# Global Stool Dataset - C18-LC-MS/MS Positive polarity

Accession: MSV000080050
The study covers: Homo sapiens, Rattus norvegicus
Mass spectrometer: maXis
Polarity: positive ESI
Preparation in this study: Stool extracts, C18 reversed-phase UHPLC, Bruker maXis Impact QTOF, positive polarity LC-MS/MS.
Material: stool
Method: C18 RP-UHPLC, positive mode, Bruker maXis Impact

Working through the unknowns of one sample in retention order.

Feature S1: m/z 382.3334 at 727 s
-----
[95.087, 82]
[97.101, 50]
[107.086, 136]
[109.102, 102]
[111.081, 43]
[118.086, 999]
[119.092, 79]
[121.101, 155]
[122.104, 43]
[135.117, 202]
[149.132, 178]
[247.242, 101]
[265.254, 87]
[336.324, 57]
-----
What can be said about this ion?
A weak lead: FA 18:1 amide of norvaline, C23H43NO3, [M+H]+. Confidence 0.56.
Peaks:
  95.087 = C7H11+
  97.101 = C7H13+
  107.086 = C8H11+
  109.102 = C8H13+
  111.081 = C7H11O+
  118.086 = C5H12NO2+
  121.101 = C9H13+
  135.117 = C10H15+
  149.132 = C11H17+
  247.242 = C18H31+ (C5H13NO3 lost)
  265.254 = C18H33O+ (C5H11NO2 lost)
  336.324 = C22H42NO+ (CH2O2 lost)

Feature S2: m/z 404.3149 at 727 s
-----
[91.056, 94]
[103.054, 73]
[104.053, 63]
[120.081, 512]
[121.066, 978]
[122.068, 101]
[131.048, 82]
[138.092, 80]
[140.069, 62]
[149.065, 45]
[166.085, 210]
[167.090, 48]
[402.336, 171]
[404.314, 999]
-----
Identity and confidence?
A weak lead: FA 18:1 amide of norvaline, C23H43NO3, [M+Na]+. This ion alone may not settle the call. Confidence 0.53.
Peaks:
  103.054 = C8H7+
  120.081 = C8H10N+
  121.066 = C8H9O+
  138.092 = C8H12NO+
  404.314 = precursor

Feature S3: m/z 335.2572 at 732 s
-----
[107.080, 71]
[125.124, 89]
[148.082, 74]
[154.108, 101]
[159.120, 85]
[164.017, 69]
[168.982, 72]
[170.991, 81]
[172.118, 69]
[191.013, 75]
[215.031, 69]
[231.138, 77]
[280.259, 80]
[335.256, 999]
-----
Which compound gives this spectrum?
The ion is C19H36NaO3+. This ion alone may not settle the call.

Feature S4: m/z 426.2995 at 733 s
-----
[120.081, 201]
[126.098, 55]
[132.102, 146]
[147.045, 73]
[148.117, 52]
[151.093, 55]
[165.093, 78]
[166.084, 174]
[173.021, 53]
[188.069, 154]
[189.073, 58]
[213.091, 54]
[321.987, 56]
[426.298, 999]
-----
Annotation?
The ion is C25H41NNaO3+. This ion alone may not settle the call.

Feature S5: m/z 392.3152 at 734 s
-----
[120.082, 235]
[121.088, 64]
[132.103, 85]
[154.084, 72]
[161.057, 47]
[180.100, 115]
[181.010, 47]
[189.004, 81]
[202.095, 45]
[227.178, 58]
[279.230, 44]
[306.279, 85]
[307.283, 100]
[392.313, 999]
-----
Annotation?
Best ion formula, uncertain: C22H43NNaO3+. This ion alone may not settle the call. Confidence 0.77.
Peaks:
  120.082 = C8H10N+
  132.103 = C6H14NO2+
  154.084 = C6H13NNaO2+
  392.313 = precursor

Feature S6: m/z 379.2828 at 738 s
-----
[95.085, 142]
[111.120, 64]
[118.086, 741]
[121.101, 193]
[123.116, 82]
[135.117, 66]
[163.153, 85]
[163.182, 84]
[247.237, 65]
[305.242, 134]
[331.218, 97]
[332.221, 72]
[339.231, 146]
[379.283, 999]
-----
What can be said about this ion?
Low-mass fragments fit 135.117 C10H15+, 121.101 C9H13+, 118.086 C5H12NO2+.

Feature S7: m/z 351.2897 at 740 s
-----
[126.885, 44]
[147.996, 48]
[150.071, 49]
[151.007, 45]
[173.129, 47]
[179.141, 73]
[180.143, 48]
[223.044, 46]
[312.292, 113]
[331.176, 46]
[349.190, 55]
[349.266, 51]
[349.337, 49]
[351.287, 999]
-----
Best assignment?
The ion is C20H40NaO3+. This ion alone may not settle the call.

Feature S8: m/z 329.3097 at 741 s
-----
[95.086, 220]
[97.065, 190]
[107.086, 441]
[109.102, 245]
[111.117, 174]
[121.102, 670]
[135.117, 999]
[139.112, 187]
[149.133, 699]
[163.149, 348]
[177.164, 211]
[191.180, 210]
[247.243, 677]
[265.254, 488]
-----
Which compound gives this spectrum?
Low-mass fragments fit 121.102 C9H13+, 111.117 C8H15+, 109.102 C8H13+, 107.086 C8H11+, 95.086 C7H11+.

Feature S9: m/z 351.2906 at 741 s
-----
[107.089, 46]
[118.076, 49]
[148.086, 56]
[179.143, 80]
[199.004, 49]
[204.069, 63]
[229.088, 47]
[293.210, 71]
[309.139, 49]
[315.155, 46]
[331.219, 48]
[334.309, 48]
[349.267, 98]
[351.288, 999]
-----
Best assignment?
The ion is C20H40NaO3+. This ion alone may not settle the call.

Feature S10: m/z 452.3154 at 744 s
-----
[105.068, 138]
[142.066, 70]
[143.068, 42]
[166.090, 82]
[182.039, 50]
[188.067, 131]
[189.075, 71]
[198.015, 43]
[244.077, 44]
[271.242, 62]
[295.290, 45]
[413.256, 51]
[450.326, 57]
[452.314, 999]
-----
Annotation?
Best ion formula, uncertain: C27H43NNaO3+. This ion alone may not settle the call.

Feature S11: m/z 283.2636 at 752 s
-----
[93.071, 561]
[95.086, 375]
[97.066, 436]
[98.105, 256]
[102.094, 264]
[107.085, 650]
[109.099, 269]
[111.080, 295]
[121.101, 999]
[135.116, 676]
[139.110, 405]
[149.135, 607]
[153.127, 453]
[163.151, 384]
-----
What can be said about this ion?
The ion is C18H35O2+. This scan alone may not settle the call. Much of the strong signal is not assigned to this ion.

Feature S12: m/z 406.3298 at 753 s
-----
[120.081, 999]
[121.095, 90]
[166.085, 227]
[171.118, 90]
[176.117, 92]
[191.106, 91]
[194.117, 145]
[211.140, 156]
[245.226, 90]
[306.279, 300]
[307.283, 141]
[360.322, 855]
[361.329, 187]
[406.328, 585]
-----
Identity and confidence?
Best ion formula, uncertain: C25H44NO3+. This scan alone may not settle the call. Confidence 0.85.
Peaks:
  120.081 = C8H10N+
  166.085 = C9H12NO2+
  171.118 = C13H15+
  191.106 = C12H15O2+
  194.117 = C11H16NO2+
  245.226 = C18H29+ (C7H15NO3 lost)
  306.279 = C20H36NO+ (C5H8O2 lost)
  360.322 = C24H42NO+ (CH2O2 lost)
  406.328 = precursor

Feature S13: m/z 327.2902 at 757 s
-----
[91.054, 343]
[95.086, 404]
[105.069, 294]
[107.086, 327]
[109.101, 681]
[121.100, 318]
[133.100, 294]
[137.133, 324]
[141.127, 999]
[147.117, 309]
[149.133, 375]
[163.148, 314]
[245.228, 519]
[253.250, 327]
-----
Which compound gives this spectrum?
C20H39O3+; most likely C20H38O3 as [M+H]+. No structure assigned. This scan alone may not settle the call. Confidence 0.78.
Peaks:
  91.054 = C7H7+
  95.086 = C7H11+
  105.069 = C8H9+
  107.086 = C8H11+
  109.101 = C8H13+
  121.100 = C9H13+
  133.100 = C10H13+ (C10H26O3 lost)
  137.133 = C10H17+ (C10H22O3 lost)
  141.127 = C9H17O+ (C11H22O2 lost)
  147.117 = C11H15+ (C9H24O3 lost)
  149.133 = C11H17+ (C9H22O3 lost)
  163.148 = C12H19+ (C8H20O3 lost)
  253.250 = C17H33O+ (C3H6O2 lost)

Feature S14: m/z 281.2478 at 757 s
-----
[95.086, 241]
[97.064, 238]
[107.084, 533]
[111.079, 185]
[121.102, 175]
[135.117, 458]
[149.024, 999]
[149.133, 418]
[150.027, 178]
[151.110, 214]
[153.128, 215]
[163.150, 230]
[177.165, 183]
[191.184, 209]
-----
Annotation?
Best ion formula, uncertain: C18H33O2+. Much of the strong signal is not assigned to this ion.

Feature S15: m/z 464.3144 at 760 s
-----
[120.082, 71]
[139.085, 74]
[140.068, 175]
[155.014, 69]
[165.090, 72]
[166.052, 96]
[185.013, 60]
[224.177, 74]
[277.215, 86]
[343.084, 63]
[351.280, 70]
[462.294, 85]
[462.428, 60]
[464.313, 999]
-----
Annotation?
Best ion formula, uncertain: C28H43NNaO3+. This ion alone may not settle the call.

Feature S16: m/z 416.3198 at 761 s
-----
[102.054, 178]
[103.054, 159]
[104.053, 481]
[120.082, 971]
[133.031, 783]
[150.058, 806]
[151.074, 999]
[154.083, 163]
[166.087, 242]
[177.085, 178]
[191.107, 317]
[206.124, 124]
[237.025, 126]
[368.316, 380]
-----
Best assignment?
Likely N-Stearoyl Methionine, CCCCCCCCCCCCCCCCCC(=O)NC(CCSC)C(=O)O or a close isomer (C23H45NO3S, [M+H]+). Confidence 0.78.
Possible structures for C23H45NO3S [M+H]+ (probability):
  N-Stearoyl Methionine, CCCCCCCCCCCCCCCCCC(=O)NC(CCSC)C(=O)O (78%)
  other (22%)
Peaks:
  102.054 = C4H8NO2+
  103.054 = C8H7+
  104.053 = C4H10NS+
  120.082 = C8H10N+
  133.031 = C5H9O2S+
  150.058 = C5H12NO2S+
  151.074 = C9H11O2+
  166.087 = C9H12NO2+
  191.107 = C12H15O2+
  368.316 = C22H42NO3+ (CH4S lost)

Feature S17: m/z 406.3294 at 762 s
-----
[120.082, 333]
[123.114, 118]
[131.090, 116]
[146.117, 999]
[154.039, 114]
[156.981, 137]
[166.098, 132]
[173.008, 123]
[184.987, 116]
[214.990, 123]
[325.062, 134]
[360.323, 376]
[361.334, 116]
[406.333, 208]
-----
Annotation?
Best ion formula, uncertain: C25H44NO3+. This scan alone may not settle the call. Much of the strong signal is not assigned to this ion.

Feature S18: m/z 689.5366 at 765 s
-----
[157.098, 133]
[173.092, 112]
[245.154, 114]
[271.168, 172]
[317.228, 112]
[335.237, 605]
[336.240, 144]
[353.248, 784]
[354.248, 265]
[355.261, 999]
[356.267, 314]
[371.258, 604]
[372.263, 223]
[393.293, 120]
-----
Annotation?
Best ion formula, uncertain: C42H73O7+. Confidence 0.56.
Peaks:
  245.154 = C16H21O2+
  271.168 = C18H23O2+
  317.228 = C24H29+
  335.237 = C24H31O+
  353.248 = C24H33O2+
  355.261 = C24H35O2+
  371.258 = C24H35O3+

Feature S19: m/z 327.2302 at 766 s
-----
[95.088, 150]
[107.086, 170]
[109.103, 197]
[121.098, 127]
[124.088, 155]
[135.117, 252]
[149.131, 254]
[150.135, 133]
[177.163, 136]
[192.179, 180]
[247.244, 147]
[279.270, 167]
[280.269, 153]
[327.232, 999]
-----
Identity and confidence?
Best ion formula, uncertain: C20H32NaO2+. This scan alone may not settle the call.

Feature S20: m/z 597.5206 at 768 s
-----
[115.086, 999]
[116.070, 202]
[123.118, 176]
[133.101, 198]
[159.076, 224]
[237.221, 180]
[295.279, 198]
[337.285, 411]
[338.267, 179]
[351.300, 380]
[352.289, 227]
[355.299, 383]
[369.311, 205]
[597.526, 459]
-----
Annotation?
Likely NAOrn 14:0/16:0, CCCCCCCCCCCCCC(=O)OC(CCCCCCCC)CCCCCCC(=O)NC(CCCN)C(=O)O or a close isomer (C35H68N2O5, [M+H]+). Confidence 0.76.
Possible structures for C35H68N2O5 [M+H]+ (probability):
  CCCCCCCCCCCCCCC(=O)OC(CCCCCCC)CCCCCCC(=O)NC(CCCN)C(=O)O (20%)
  NAOrn 14:0/16:0, CCCCCCCCCCCCCC(=O)OC(CCCCCCCC)CCCCCCC(=O)NC(CCCN)C(=O)O (5%)
  5-amino-2-(9-undecanoyloxynonadecanoylamino)pentanoic acid, CCCCCCCCCCC(=O)OC(CCCCCCCCCC)CCCCCCCC(=O)NC(CCCN)C(=O)O (4%)
  5-amino-2-(9-decanoyloxyicosanoylamino)pentanoic acid, CCCCCCCCCCCC(CCCCCCCC(=O)NC(CCCN)C(=O)O)OC(=O)CCCCCCCCC (4%)
  other (67%)
Peaks:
  115.086 = C5H11N2O+
  116.070 = C5H10NO2+
  123.118 = C9H15+
  133.101 = C10H13+
  159.076 = C6H11N2O3+
  237.221 = C16H29O+
  337.285 = C20H37N2O2+
  338.267 = C20H36NO3+
  351.300 = C21H39N2O2+
  369.311 = C21H41N2O3+
  597.526 = precursor

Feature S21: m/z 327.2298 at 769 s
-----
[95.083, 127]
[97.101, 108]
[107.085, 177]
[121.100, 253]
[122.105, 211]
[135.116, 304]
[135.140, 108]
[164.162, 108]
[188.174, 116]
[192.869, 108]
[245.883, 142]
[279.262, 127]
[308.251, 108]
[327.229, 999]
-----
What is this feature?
Best ion formula, uncertain: C20H32NaO2+. This scan alone may not settle the call.

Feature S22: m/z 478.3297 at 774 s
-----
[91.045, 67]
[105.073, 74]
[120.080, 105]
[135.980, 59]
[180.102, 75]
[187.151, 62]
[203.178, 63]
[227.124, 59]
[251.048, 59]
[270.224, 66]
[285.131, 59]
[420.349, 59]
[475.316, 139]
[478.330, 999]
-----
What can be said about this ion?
The ion is C29H45NNaO3+. This ion alone may not settle the call.

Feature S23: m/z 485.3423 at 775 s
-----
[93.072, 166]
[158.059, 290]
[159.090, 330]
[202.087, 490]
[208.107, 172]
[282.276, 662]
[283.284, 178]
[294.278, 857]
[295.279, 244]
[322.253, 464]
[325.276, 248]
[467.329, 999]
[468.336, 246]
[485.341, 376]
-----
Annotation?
Mass differences fit H2O to 467.329.

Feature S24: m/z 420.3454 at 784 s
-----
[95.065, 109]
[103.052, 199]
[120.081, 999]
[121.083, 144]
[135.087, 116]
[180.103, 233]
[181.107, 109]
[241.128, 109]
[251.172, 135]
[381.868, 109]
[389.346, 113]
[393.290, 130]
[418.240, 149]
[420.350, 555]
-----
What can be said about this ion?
Best ion formula, uncertain: C26H46NO3+. This scan alone may not settle the call.

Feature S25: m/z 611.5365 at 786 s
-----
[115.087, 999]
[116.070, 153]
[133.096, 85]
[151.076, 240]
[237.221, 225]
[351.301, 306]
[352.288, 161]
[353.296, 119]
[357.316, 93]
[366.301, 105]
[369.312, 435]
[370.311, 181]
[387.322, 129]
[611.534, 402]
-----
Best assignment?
C36H71N2O5+; most likely C36H70N2O5 as [M+H]+. No structure assigned. Confidence 0.99.
Possible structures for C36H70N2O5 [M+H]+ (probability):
  CCCCCCCCCCCCCC(CC(=O)NC(CCCN)C(=O)O)OC(=O)CCCCCCCCCCCC(C)C (in silico) (10%)
  NAOrn 15:0/16:0, CCCCCCCCCCCCCCC(=O)OC(CCCCCCCC)CCCCCCC(=O)NC(CCCN)C(=O)O (5%)
  CC(C)CCCCCCCCCCCC(=O)OC(CCCCCCCCCCC(C)C)CC(=O)NC(CCCN)C(=O)O (in silico) (4%)
  CCCCCCCCCCCCCCC(=O)OC(CCCCCCCCCCCCC)CC(=O)NC(CCCN)C(=O)O (in silico) (4%)
  other (77%)
Peaks:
  115.087 = C5H11N2O+
  116.070 = C5H10NO2+
  133.096 = C5H13N2O2+
  151.076 = C9H11O2+
  237.221 = C16H29O+
  351.301 = C21H39N2O2+
  366.301 = C22H40NO3+
  369.312 = C21H41N2O3+
  387.322 = C21H43N2O4+
  611.534 = precursor

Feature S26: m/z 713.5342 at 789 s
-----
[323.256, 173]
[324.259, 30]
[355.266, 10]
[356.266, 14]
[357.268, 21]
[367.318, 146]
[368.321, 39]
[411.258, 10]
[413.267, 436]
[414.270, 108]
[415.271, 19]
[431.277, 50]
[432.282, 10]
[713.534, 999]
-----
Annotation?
C42H74NaO7+; most likely C42H74O7 as [M+Na]+. No structure assigned. This ion alone may not settle the call. Confidence 0.82.
Peaks:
  413.267 = C24H38NaO4+
  713.534 = precursor

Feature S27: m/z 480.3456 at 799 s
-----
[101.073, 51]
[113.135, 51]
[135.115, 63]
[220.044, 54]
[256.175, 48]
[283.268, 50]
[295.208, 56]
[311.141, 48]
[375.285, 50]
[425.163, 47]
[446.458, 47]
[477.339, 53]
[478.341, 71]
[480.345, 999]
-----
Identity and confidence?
The ion is C29H47NNaO3+. This ion alone may not settle the call.

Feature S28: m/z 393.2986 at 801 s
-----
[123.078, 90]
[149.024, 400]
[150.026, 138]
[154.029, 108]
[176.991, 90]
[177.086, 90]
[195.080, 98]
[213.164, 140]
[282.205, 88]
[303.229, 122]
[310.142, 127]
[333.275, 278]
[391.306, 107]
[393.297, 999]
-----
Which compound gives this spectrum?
Best ion formula, uncertain: C22H42NaO4+. This scan alone may not settle the call.

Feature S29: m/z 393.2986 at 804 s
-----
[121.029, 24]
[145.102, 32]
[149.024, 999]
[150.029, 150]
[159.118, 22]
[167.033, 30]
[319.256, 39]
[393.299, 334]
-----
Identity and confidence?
C22H42NaO4+; most likely C22H42O4 as [M+Na]+. No structure assigned.
